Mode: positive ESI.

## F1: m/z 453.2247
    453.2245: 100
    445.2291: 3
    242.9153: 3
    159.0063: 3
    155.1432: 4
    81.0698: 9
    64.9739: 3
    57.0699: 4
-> Tentative composition C25H34NaO6+. The spectrum may be mixed. Retention 20.5 min. Collision energy 23.
Chance of each structure for C25H34O6 [M+Na]+: CC(C)=CCC1=C2OC3(C)CCC4C(C3)C2(O)C(=C(OC(=O)C(C)C)C1=O)OC4(C)C, p=14% | not listed, p=86%
Peak assignments: 57.0699 = C4H9+ | 81.0698 = C6H9+ | 155.1432 = C10H19O+ | 453.2245 = C25H34NaO6+ (precursor)

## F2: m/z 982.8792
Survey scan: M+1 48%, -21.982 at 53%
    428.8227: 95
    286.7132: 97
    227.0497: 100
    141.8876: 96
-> Tentative composition C63H116NO6+. Some main peaks are unassigned, so the spectrum may be mixed. Retention 20.5 min. Collision energy 23.

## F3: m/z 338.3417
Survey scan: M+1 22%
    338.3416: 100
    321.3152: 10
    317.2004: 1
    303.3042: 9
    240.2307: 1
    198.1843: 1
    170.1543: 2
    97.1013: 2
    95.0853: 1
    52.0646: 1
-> A weak lead: FA 22:1 amide, C22H43NO, [M+H]+. Retention 20.5 min. Collision energy 23.
Peak assignments: 95.0853 = C7H11+ | 97.1013 = C7H13+ | 170.1543 = C10H20NO+ | 198.1843 = C12H24NO+ | 303.3042 = C22H39+ (H2O + NH3 lost) | 321.3152 = C22H41O+ (NH3 lost) | 338.3416 = C22H44NO+ (precursor)

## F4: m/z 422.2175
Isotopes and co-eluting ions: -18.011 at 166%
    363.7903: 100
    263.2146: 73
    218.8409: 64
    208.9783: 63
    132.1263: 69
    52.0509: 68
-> Tentative composition C22H32NO7+. A better scan would help confirm this. Some main peaks are unassigned, so the spectrum may be mixed. Retention 20.5 min. Collision energy 23.

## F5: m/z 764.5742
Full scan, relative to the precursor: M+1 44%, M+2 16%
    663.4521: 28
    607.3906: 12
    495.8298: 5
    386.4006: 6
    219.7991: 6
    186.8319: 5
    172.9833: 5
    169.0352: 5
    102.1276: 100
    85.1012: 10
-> No formula scored well. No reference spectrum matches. Retention 20.5 min. Collision energy 23.

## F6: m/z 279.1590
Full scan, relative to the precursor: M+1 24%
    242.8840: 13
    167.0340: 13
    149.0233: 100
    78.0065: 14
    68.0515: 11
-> C16H23O4+; most likely C16H22O4 as [M+H]+. No structure assigned. Retention 20.5 min. Collision energy 23.
Chance of each structure for C16H22O4 [M+H]+: Diisobutyl phthalate, CC(C)COC(=O)c1ccccc1C(=O)OCC(C)C, p=30% | Dibutyl phthalate, CCCCOC(=O)c1ccccc1C(=O)OCCCC, p=6% | not listed, p=64%
Peak assignments: 149.0233 = C8H5O3+ | 167.0340 = C8H7O4+

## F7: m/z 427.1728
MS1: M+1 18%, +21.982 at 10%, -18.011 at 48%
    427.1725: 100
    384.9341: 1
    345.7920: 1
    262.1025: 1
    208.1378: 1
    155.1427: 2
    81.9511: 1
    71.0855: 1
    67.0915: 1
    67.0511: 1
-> Tentative composition C22H28NaO7+. This ion alone may not settle the call. Retention 20.5 min. Collision energy 23.

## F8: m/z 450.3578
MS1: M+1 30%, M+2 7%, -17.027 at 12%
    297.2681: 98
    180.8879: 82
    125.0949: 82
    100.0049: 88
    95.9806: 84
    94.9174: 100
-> Tentative composition C27H48NO4+. A better scan would help confirm this. Some main peaks are unassigned, so the spectrum may be mixed. Retention 20.5 min. Collision energy 23.

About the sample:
Species: Homo sapiens
Mass spectrometer: Thermo Orbitrap Exploris 240
Treatment: HCMV infection (TB40/E-GFP)
Time: 24 hours post infection
Strain: HFF-hTERT fibroblasts
Material: cultured fibroblast cells
Sample metadata: chromatography: Reversed phase; Phenomenex Kinetex C18 (100 x 2.1mm,2.6um)
Data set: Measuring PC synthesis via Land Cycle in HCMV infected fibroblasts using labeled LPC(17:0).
